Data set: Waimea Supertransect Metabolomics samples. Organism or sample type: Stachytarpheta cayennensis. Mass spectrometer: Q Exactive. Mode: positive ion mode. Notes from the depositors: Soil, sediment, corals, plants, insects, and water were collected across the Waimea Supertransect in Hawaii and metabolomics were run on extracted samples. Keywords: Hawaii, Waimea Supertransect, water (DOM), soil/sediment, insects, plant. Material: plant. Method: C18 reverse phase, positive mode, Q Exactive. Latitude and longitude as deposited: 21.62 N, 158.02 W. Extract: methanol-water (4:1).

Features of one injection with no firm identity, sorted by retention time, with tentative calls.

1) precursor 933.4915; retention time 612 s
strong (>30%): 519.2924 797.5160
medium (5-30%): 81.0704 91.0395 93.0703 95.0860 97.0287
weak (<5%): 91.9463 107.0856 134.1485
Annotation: Small ions: 97.0287 C5H5O2+, 95.0860 C7H11+, 93.0703 C7H9+, 91.0395 C3H7O3+, 81.0704 C6H9+.

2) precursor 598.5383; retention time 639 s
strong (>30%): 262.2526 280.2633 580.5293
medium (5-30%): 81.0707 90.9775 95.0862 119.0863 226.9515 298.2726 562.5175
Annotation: Likely the lipid Cer 36:1;O4 (C36H71NO5, [M+H]+).
Assigned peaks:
580.5293 = C36H70NO4+ (H2O lost)
280.2633 = C18H34NO+
262.2526 = C18H32N+
119.0863 = C9H11+
95.0862 = C7H11+
81.0707 = C6H9+

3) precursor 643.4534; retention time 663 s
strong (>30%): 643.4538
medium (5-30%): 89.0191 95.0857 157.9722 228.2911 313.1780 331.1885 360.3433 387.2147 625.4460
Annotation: Ion formula probably C37H64NaO7+.
Assigned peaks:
643.4538 = precursor
625.4460 = C37H62NaO6+ (H2O lost)
387.2147 = C21H32NaO5+
331.1885 = C18H28NaO4+
313.1780 = C18H26NaO3+
95.0857 = C7H11+
